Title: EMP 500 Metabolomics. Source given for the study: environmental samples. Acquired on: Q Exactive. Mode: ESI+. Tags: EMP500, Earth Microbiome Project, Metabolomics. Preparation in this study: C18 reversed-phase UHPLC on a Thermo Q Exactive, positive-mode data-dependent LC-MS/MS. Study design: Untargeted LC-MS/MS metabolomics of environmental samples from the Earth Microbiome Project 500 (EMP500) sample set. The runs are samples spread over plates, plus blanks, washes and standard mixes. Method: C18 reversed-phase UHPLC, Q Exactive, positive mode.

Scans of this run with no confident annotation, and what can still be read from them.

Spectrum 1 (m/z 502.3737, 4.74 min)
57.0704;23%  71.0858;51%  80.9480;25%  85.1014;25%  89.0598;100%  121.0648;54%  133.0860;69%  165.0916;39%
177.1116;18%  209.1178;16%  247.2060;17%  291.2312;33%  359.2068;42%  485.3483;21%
Tentatively CCCCCCCCCc1ccc(OCCOCCOCCOCCOCCOCCO)cc1 or a related isomer (C27H48O7, [M+NH4]+). (p = 0.51).
Structure candidates for C27H48O7 [M+NH4]+, most likely first: CCCCCCC(C)(C)c1ccc(OCCOCCOCCOCCOCCOCCO)cc1 (21%); CCCCCCCCCc1ccc(OCCOCCOCCOCCOCCOCCO)cc1 (14%); not listed (65%)
Peak formulas, by exact mass: 57.0704: C4H9+; 71.0858: C5H11+; 85.1014: C6H13+; 121.0648: C8H9O+; 165.0916: C10H13O2+; 209.1178: C12H17O3+; 247.2060: C17H27O+; 359.2068: C18H31O7+; 485.3483: C27H49O7+ (loss of NH3)

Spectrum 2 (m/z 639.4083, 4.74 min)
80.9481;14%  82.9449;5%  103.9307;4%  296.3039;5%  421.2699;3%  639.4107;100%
Ion formula C33H60NaO10+; adduct and structure open. This ion alone may not settle the call.

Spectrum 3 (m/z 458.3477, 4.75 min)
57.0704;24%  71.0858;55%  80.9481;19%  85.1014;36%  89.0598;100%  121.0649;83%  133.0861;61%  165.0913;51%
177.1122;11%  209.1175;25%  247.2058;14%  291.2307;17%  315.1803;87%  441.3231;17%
Tentatively CCCCCCCCCc1ccc(OCCOCCOCCOCCOCCO)cc1 or a related isomer (C25H44O6, [M+NH4]+). Likely class: Benzene and substituted derivatives. (p = 0.51).
Structure candidates for C25H44O6 [M+NH4]+, most likely first: CCCCCCC(C)(C)c1ccc(OCCOCCOCCOCCOCCO)cc1 (28%); CCCCCCCCCc1ccc(OCCOCCOCCOCCOCCO)cc1 (14%); not listed (58%)
Peak formulas, by exact mass: 57.0704: C4H9+; 71.0858: C5H11+; 85.1014: C6H13+; 121.0649: C8H9O+; 165.0913: C10H13O2+; 209.1175: C12H17O3+; 247.2058: C17H27O+; 315.1803: C16H27O6+; 441.3231: C25H45O6+ (loss of NH3)

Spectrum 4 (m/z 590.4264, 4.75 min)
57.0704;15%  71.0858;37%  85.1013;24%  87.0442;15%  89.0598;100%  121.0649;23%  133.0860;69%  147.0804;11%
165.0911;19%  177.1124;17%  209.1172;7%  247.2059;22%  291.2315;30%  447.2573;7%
Tentatively CCCCCCCCCc1ccc(OCCOCCOCCOCCOCCOCCOCCOCCO)cc1 or a related isomer (C31H56O9, [M+NH4]+). Likely class: Phenol ethers. (p = 0.52).
Structure candidates for C31H56O9 [M+NH4]+, most likely first: CCCCCCCCCc1ccc(OCCOCCOCCOCCOCCOCCOCCOCCO)cc1 (30%); CCCCCCC(C)(C)c1ccc(OCCOCCOCCOCCOCCOCCOCCOCCO)cc1 (20%); not listed (50%)
Peak formulas, by exact mass: 57.0704: C4H9+; 71.0858: C5H11+; 85.1013: C6H13+; 87.0442: C4H7O2+; 121.0649: C8H9O+; 147.0804: C10H11O+; 165.0911: C10H13O2+; 209.1172: C12H17O3+; 247.2059: C17H27O+; 291.2315: C19H31O2+; 447.2573: C22H39O9+

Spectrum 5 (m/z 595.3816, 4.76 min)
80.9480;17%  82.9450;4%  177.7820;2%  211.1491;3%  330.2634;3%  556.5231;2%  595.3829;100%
Ion formula probably C31H56NaO9+. This scan alone may not settle the call.

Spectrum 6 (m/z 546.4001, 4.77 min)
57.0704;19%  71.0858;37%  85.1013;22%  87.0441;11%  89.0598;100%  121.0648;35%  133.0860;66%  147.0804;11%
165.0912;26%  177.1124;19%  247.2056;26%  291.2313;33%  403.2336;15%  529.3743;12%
Tentatively CCCCCCCCCc1ccc(OCCOCCOCCOCCOCCOCCOCCO)cc1 or a related isomer (C29H52O8, [M+NH4]+). Likely class: Benzene and substituted derivatives. (p = 0.52).
Structure candidates for C29H52O8 [M+NH4]+, most likely first: CCCCCCCCCc1ccc(OCCOCCOCCOCCOCCOCCOCCO)cc1 (22%); CCCCCCC(C)(C)c1ccc(OCCOCCOCCOCCOCCOCCOCCO)cc1 (18%); not listed (60%)
Peak formulas, by exact mass: 57.0704: C4H9+; 71.0858: C5H11+; 85.1013: C6H13+; 87.0441: C4H7O2+; 121.0648: C8H9O+; 147.0804: C10H11O+; 165.0912: C10H13O2+; 247.2056: C17H27O+; 291.2313: C19H31O2+; 403.2336: C20H35O8+; 529.3743: C29H53O8+ (loss of NH3)

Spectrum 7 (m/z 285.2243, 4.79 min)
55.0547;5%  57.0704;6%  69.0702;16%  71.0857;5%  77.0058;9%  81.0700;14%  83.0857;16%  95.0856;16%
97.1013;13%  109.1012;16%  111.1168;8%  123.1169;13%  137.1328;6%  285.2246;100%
Fragments with one fitting formula: 137.1328 C10H17+, 123.1169 C9H15+, 111.1168 C8H15+, 109.1012 C8H13+, 97.1013 C7H13+, 95.0856 C7H11+, 83.0857 C6H11+, 81.0700 C6H9+, 71.0857 C5H11+, 69.0702 C5H9+, 57.0704 C4H9+, 55.0547 C4H7+. Formula candidates: C17H33OS+ 0.26.

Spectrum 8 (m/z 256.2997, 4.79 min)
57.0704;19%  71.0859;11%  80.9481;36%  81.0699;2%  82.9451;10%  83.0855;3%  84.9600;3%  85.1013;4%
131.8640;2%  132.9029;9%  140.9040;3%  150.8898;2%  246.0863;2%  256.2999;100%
Ion formula C17H38N+; adduct and structure open.

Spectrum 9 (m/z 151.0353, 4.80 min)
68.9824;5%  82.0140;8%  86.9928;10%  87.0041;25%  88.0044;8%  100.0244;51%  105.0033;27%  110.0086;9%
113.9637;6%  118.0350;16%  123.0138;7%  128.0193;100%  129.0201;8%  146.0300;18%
Reads as magnesium adduct ion (MgC5H7N2O2+). (p = 0.81)

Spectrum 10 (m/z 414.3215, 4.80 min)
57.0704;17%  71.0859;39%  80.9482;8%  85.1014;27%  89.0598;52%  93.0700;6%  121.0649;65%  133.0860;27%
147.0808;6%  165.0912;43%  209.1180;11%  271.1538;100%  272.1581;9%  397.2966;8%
Tentatively nonoxynol 4, CCCCCCCCCc1ccc(OCCOCCOCCOCCO)cc1 or a related isomer (C23H40O5, [M+NH4]+). (p = 0.51).
Structure candidates for C23H40O5 [M+NH4]+, most likely first: CCCCCCC(C)(C)c1ccc(OCCOCCOCCOCCO)cc1 (30%); nonoxynol 4, CCCCCCCCCc1ccc(OCCOCCOCCOCCO)cc1 (19%); not listed (51%)
Peak formulas, by exact mass: 57.0704: C4H9+; 71.0859: C5H11+; 85.1014: C6H13+; 93.0700: C7H9+; 121.0649: C8H9O+; 147.0808: C10H11O+; 165.0912: C10H13O2+; 209.1180: C12H17O3+; 271.1538: C14H23O5+; 397.2966: C23H41O5+ (loss of NH3)

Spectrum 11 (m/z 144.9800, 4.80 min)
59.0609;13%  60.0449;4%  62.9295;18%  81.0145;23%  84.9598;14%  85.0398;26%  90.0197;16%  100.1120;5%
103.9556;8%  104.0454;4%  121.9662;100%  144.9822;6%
Precursor loses C2H4O2 to 84.9598.

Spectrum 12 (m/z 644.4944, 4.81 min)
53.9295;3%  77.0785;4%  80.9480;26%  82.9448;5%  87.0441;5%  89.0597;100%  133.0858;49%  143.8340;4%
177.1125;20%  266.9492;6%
Tentatively CCCCCCCCCCCCOCCOCCOCCOCCOCCOCCOCCOCCOCCOCCO or a related isomer (C32H66O11, [M+NH4]+). Likely class: Organooxygen compounds. (p = 0.62).
Structure candidates for C32H66O11 [M+NH4]+, most likely first: CCCCCCCCCCCCOCCOCCOCCOCCOCCOCCOCCOCCOCCOCCO (62%); not listed (38%)
Peak formulas, by exact mass: 87.0441: C4H7O2+; 89.0597: C4H9O2+; 133.0858: C6H13O3+; 177.1125: C8H17O4+

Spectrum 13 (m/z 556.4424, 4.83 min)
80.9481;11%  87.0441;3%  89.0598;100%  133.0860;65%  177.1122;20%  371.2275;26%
[M+NH4]+ of C28H58O9; probably Octaethylene glycol monododecyl ether, CCCCCCCCCCCCOCCOCCOCCOCCOCCOCCOCCOCCO or a near isomer. Likely class: Organooxygen compounds. (p = 0.75).
Structure candidates for C28H58O9 [M+NH4]+, most likely first: Octaethylene glycol monododecyl ether, CCCCCCCCCCCCOCCOCCOCCOCCOCCOCCOCCOCCO (75%); not listed (25%)
Peak formulas, by exact mass: 89.0598: C4H9O2+; 133.0860: C6H13O3+; 177.1122: C8H17O4+; 371.2275: C16H35O9+

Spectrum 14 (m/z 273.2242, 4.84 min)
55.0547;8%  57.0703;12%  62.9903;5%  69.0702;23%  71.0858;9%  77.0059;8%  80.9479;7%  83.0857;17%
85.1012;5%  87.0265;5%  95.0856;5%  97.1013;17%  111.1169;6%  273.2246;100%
Fragments with one fitting formula: 111.1169 C8H15+, 97.1013 C7H13+, 85.1012 C6H13+, 83.0857 C6H11+, 71.0858 C5H11+, 69.0702 C5H9+, 57.0703 C4H9+, 55.0547 C4H7+. Formula candidates: C16H33OS+ 0.40.

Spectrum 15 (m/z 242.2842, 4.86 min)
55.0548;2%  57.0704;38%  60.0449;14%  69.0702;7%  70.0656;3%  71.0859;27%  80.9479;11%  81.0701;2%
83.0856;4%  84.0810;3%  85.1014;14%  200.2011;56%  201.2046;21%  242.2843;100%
Ion formula C16H36N+; adduct and structure open.

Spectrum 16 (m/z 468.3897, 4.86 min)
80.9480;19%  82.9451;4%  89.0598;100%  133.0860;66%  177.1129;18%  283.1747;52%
Likely formula C24H50O7 ([M+NH4]+, ion C24H54NO7+). Likely class: Organooxygen compounds. (p = 0.88).
Structure candidates for C24H50O7 [M+NH4]+, most likely first: Hexaethylene glycol monododecyl ether, CCCCCCCCCCCCOCCOCCOCCOCCOCCOCCO (15%); CCCCCCCCCCC(C)OCCOCCOCCOCCOCCOCCO (in silico) (5%); CCCCCCCC(CCCC)OCCOCCOCCOCCOCCOCCO (4%); not listed (76%)
Peak formulas, by exact mass: 283.1747: C12H27O7+

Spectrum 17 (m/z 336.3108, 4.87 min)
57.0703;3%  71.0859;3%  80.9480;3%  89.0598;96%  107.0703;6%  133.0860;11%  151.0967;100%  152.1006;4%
[M+NH4]+ of C18H38O4; probably Triethylene Glycol Monododecyl Ether, CCCCCCCCCCCCOCCOCCOCCO or a near isomer. (p = 0.78).
Structure candidates for C18H38O4 [M+NH4]+, most likely first: Triethylene Glycol Monododecyl Ether, CCCCCCCCCCCCOCCOCCOCCO (78%); 2-[2-(2-dodecan-2-yloxyethoxy)ethoxy]ethanol, CCCCCCCCCCC(C)OCCOCCOCCO (5%); 2-[2-(2-dodecan-3-yloxyethoxy)ethoxy]ethanol, CCCCCCCCCC(CC)OCCOCCOCCO (4%); not listed (13%)
Peak formulas, by exact mass: 107.0703: C4H11O3+; 151.0967: C6H15O4+

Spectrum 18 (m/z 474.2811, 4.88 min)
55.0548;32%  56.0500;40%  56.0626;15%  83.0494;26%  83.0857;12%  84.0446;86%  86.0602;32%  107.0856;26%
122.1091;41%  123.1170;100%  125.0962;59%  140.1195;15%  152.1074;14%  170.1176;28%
Likely formula C22H36N2O8 ([M+NH4]+, ion C22H40N3O8+). This ion alone may not settle the call. (p = 0.77).
Peak formulas, by exact mass: 55.0548: C4H7+; 56.0500: C3H6N+; 83.0494: C5H7O+; 83.0857: C6H11+; 84.0446: C4H6NO+; 86.0602: C4H8NO+; 107.0856: C8H11+; 123.1170: C9H15+; 125.0962: C8H13O+; 152.1074: C9H14NO+; 170.1176: C9H16NO2+

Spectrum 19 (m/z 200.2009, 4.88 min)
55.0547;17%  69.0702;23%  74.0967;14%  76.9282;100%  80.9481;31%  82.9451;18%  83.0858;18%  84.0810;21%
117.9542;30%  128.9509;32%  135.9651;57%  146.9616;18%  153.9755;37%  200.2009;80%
Likely formula C12H25NO ([M+H]+, ion C12H26NO+). Some main peaks are unassigned, so the spectrum may be mixed.

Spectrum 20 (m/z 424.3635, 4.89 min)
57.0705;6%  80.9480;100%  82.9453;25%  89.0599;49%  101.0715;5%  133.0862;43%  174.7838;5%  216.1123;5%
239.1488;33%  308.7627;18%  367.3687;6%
Ion formula probably C22H50NO6+. Some main peaks are unassigned, so the spectrum may be mixed.

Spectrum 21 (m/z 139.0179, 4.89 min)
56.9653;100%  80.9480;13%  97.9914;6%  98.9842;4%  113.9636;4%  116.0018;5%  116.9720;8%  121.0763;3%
Likely inorganic or metal-containing ion. (p = 0.80)

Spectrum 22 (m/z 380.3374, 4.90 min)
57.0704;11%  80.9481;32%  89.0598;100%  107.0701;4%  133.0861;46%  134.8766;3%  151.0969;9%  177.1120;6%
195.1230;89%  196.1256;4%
Tentatively 3,6,9,12-Tetraoxatetracosan-1-ol, CCCCCCCCCCCCOCCOCCOCCOCCO or a related isomer (C20H42O5, [M+NH4]+). (p = 0.68).
Structure candidates for C20H42O5 [M+NH4]+, most likely first: 3,6,9,12-Tetraoxatetracosan-1-ol, CCCCCCCCCCCCOCCOCCOCCOCCO (68%); 2-[2-[2-(2-dodecan-2-yloxyethoxy)ethoxy]ethoxy]ethanol, CCCCCCCCCCC(C)OCCOCCOCCOCCO (9%); 2-[2-[2-(2-dodecan-3-yloxyethoxy)ethoxy]ethoxy]ethanol, CCCCCCCCCC(CC)OCCOCCOCCOCCO (6%); not listed (17%)
Peak formulas, by exact mass: 57.0704: C4H9+; 151.0969: C6H15O4+; 195.1230: C8H19O5+

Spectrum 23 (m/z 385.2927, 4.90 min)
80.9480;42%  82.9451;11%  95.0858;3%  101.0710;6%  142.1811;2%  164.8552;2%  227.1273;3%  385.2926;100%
Ion formula C20H42NaO5+; adduct and structure open. This ion alone may not settle the call.

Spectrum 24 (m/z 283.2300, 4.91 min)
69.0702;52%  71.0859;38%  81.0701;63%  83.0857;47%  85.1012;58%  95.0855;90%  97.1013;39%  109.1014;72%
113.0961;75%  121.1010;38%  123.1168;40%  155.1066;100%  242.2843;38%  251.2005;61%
Fragments with one fitting formula: 83.0857 C6H11+, 81.0701 C6H9+, 71.0859 C5H11+, 69.0702 C5H9+.

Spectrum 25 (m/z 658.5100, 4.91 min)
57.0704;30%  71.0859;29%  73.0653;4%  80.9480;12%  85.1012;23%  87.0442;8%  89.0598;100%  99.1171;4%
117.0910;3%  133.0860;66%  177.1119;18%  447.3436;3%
Tentatively C13-Alcohol-10-ethoxylate, CCCCCCCCCCCCCOCCOCCOCCOCCOCCOCCOCCOCCOCCOCCO or a related isomer (C33H68O11, [M+NH4]+). Likely class: Organooxygen compounds. (p = 0.52).
Structure candidates for C33H68O11 [M+NH4]+, most likely first: C13-Alcohol-10-ethoxylate, CCCCCCCCCCCCCOCCOCCOCCOCCOCCOCCOCCOCCOCCOCCO (38%); CC(C)CCCCCCCCCCOCCOCCOCCOCCOCCOCCOCCOCCOCCOCCO (4%); not listed (58%)
Peak formulas, by exact mass: 57.0704: C4H9+; 71.0859: C5H11+; 73.0653: C4H9O+; 85.1012: C6H13+; 87.0442: C4H7O2+; 89.0598: C4H9O2+; 99.1171: C7H15+; 133.0860: C6H13O3+; 177.1119: C8H17O4+

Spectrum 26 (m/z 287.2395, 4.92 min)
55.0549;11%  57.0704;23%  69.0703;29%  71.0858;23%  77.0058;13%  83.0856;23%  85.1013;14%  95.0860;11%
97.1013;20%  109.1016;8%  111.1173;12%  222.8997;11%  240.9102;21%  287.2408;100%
Fragments with one fitting formula: 111.1173 C8H15+, 97.1013 C7H13+, 85.1013 C6H13+, 83.0856 C6H11+, 71.0858 C5H11+, 69.0703 C5H9+, 57.0704 C4H9+, 55.0549 C4H7+. Formula candidates: C17H35OS+ 0.17.

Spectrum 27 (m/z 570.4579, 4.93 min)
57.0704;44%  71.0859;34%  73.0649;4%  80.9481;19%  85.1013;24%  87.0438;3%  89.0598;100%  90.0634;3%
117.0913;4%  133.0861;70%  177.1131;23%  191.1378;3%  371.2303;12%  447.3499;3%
Tentatively CCCCCCCCCCCCCOCCOCCOCCOCCOCCOCCOCCOCCO or a related isomer (C29H60O9, [M+NH4]+). (p = 0.54).
Structure candidates for C29H60O9 [M+NH4]+, most likely first: CCCCCCCCCCCCCOCCOCCOCCOCCOCCOCCOCCOCCO (54%); CC(C)CCCCCCCCCCOCCOCCOCCOCCOCCOCCOCCOCCO (5%); CCCCCCCCCCCC(C)OCCOCCOCCOCCOCCOCCOCCOCCO (4%); not listed (37%)
Peak formulas, by exact mass: 57.0704: C4H9+; 71.0859: C5H11+; 85.1013: C6H13+; 89.0598: C4H9O2+; 117.0913: C6H13O2+; 133.0861: C6H13O3+; 177.1131: C8H17O4+; 371.2303: C16H35O9+

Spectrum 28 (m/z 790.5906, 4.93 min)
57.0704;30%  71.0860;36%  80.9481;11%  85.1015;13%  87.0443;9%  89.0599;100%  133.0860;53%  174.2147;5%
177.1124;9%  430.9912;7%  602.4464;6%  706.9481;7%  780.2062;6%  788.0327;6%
Likely formula C39H80O14 ([M+NH4]+, ion C39H84NO14+). Likely class: Organooxygen compounds. (p = 0.86).
Structure candidates for C39H80O14 [M+NH4]+, most likely first: CCCCCCCCCCCCCOCCOCCOCCOCCOCCOCCOCCOCCOCCOCCOCCOCCOCCO (26%); CC(C)CCCCCCCCCCOCCOCCOCCOCCOCCOCCOCCOCCOCCOCCOCCOCCOCCO (5%); not listed (69%)
Peak formulas, by exact mass: 57.0704: C4H9+; 71.0860: C5H11+; 85.1015: C6H13+; 87.0443: C4H7O2+; 89.0599: C4H9O2+; 133.0860: C6H13O3+; 177.1124: C8H17O4+

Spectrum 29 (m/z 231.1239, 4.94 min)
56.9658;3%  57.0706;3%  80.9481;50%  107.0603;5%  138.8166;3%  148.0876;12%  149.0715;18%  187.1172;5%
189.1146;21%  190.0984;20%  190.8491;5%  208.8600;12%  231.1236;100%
Ion formula C12H15N4O+; adduct and structure open. This scan alone may not settle the call. (p = 0.98).
Peak formulas, by exact mass: 57.0706: C4H9+; 107.0603: C6H7N2+; 148.0876: C8H10N3+ (loss of C4H5NO); 149.0715: C8H9N2O+ (loss of C4H6N2); 189.1146: C10H13N4+ (loss of C2H2O); 190.0984: C10H12N3O+ (loss of C2H3N); 231.1236: C12H15N4O+ precursor
